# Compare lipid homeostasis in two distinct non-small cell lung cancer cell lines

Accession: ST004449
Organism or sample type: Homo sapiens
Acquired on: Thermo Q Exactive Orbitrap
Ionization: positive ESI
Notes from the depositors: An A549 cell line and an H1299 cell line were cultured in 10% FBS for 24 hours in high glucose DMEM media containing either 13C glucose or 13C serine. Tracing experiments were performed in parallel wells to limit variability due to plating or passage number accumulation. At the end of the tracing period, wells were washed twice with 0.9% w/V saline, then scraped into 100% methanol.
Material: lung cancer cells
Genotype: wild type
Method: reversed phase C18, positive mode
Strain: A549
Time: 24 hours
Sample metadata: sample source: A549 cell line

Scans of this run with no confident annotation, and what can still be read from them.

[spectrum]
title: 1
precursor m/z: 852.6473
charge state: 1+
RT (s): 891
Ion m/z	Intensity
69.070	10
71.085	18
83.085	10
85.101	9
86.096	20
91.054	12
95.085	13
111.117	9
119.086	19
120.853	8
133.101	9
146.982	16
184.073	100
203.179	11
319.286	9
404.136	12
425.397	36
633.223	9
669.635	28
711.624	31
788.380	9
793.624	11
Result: Ion formula probably C49H91NO8P+. Confidence 0.75.
Fragment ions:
- 69.070 C5H9+
- 71.085 C5H11+
- 83.085 C6H11+
- 85.101 C6H13+
- 86.096 C5H12N+
- 91.054 C7H7+
- 95.085 C7H11+
- 111.117 C8H15+
- 119.086 C9H11+
- 133.101 C10H13+
- 184.073 C5H15NO4P+
- 203.179 C15H23+
- 425.397 C27H53O3+
- 669.635 C42H85O5+
- 711.624 C47H83O4+

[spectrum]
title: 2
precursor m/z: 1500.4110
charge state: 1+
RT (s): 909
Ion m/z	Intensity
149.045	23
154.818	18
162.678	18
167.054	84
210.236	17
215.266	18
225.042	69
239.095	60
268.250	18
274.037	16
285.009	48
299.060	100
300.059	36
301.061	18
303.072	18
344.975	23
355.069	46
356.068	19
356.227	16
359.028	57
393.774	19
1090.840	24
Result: Likely siloxane background ion. Confidence 0.95.

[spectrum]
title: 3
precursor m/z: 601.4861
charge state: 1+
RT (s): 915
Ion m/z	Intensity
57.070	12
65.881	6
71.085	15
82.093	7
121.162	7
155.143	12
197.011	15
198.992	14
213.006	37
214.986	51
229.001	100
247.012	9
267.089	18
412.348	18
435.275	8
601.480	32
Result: Small ions: 155.143 C10H19O+, 71.085 C5H11+, 57.070 C4H9+. Formula: undetermined. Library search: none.

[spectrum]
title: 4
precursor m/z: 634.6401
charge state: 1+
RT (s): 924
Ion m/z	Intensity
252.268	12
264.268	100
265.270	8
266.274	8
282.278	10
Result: Tentatively the lipid Cer 42:1;O2 (C42H83NO3, [M+H-H2O]+). What was isolated is the M+2 isotope of that ion. Confidence 0.62.

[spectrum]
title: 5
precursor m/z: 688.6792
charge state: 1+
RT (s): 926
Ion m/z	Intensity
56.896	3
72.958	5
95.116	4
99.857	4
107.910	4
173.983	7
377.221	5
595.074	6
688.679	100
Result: Likely inorganic or metal-containing ion. Confidence 0.65.

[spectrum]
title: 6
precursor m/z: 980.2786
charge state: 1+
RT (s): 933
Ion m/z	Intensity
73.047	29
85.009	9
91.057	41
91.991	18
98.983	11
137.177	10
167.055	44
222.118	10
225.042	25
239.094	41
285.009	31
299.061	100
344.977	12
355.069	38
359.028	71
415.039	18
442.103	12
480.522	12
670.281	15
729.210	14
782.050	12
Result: Likely siloxane background ion. Confidence 0.95.

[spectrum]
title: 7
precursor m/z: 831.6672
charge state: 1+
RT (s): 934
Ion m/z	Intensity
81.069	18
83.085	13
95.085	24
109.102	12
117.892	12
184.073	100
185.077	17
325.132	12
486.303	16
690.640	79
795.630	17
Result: Small ions: 95.085 C7H11+, 83.085 C6H11+, 81.069 C6H9+. Formula: undetermined. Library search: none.

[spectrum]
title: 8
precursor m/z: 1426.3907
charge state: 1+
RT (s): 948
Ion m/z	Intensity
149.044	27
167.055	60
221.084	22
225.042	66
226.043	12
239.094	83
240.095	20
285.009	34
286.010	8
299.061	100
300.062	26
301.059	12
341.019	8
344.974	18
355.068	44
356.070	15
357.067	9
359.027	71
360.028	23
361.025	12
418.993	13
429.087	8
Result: Likely siloxane background ion. Confidence 0.95.

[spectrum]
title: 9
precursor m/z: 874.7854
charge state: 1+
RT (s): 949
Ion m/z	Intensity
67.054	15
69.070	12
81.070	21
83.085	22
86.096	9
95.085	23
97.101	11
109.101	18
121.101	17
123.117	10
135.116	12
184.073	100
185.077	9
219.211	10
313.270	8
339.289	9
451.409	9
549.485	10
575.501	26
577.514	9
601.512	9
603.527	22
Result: Small ions: 135.116 C10H15+, 123.117 C9H15+, 121.101 C9H13+, 109.101 C8H13+, 97.101 C7H13+, 95.085 C7H11+, 86.096 C5H12N+, 83.085 C6H11+, 81.070 C6H9+, 69.070 C5H9+, 67.054 C5H7+. Formula: undetermined. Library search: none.

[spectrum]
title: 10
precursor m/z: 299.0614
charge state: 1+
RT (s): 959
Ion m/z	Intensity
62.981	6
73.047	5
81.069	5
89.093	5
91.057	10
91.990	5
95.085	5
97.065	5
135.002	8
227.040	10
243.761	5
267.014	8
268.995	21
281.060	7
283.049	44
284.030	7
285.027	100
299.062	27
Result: Small ions: 95.085 C7H11+, 81.069 C6H9+. Formula: undetermined. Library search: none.

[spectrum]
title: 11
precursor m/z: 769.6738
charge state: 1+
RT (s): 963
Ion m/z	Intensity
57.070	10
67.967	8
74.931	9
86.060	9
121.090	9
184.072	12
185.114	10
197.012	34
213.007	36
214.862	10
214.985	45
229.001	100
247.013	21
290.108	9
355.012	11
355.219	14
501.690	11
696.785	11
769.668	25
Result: Small ions: 86.060 C4H8NO+, 57.070 C4H9+. Formula: undetermined. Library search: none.

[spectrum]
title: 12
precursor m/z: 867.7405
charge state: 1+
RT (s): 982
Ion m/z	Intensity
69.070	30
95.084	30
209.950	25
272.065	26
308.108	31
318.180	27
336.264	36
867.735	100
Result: Ion formula C54H100NaO6+; adduct and structure open. Another ion of the same compound would help confirm this.

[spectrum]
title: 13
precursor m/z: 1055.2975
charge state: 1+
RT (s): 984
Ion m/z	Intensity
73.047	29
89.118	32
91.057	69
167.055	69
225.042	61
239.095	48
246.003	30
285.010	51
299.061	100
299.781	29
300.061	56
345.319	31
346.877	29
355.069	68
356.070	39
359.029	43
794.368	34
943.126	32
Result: Likely siloxane background ion. Confidence 0.95.

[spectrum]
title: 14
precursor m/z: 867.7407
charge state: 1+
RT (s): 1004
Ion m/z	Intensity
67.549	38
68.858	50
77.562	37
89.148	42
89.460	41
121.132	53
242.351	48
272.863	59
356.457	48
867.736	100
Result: Ion formula C54H100NaO6+; adduct and structure open. Another ion of the same compound would help confirm this. Much of the strong signal is not assigned to this ion.

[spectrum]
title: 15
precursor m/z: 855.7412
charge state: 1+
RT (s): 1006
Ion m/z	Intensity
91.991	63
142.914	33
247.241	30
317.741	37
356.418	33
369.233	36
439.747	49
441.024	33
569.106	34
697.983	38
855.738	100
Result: Ion formula probably C53H100NaO6+. Another ion of the same compound would help confirm this. Much of the strong signal is not assigned to this ion.

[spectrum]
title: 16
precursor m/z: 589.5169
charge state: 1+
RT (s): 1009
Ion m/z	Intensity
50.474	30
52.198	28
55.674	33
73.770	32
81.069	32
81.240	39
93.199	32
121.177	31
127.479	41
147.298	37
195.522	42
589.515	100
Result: Ion formula probably C33H69N2O6+. Another ion of the same compound would help confirm this. Much of the strong signal is not assigned to this ion.

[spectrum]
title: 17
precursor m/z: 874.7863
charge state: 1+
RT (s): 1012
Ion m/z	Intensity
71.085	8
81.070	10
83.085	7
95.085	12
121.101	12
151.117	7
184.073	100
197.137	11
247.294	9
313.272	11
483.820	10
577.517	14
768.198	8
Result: Small ions: 121.101 C9H13+, 95.085 C7H11+, 83.085 C6H11+, 81.070 C6H9+, 71.085 C5H11+. Formula: undetermined. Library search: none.

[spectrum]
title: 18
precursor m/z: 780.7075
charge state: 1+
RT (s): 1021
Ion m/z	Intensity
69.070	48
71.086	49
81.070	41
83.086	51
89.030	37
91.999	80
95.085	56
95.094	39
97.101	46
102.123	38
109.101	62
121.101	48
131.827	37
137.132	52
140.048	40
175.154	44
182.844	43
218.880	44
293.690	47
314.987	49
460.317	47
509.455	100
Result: Ion formula probably C48H94NO6+. Confidence 0.74.
Fragment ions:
- 69.070 C5H9+
- 71.086 C5H11+
- 81.070 C6H9+
- 83.086 C6H11+
- 95.085 C7H11+
- 97.101 C7H13+
- 109.101 C8H13+
- 121.101 C9H13+
- 137.132 C10H17+
- 509.455 C32H61O4+

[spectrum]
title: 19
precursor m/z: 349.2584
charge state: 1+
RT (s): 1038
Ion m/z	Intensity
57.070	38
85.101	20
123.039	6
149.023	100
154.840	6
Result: Ion formula probably C18H37O6+.

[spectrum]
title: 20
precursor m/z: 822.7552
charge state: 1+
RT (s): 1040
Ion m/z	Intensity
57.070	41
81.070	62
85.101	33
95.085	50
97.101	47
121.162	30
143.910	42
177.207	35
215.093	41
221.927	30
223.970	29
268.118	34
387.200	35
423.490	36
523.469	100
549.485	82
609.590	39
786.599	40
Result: Ion formula probably C51H100NO6+.
Fragment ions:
- 57.070 C4H9+
- 81.070 C6H9+
- 85.101 C6H13+
- 95.085 C7H11+
- 97.101 C7H13+
- 423.490 C30H63+
- 523.469 C33H63O4+
- 549.485 C35H65O4+

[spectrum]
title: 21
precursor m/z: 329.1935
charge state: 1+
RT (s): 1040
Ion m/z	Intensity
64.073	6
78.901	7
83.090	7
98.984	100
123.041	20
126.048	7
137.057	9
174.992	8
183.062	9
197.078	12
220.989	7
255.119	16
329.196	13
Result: Tentative formulas, best first: C15H30NaO6+ (score 0.23, explains 64%). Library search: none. The spectrum may be mixed.

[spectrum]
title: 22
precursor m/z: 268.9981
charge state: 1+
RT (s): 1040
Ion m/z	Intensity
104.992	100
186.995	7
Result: Likely salt cluster ion: C6H9O6Na4+. Confidence 0.97.
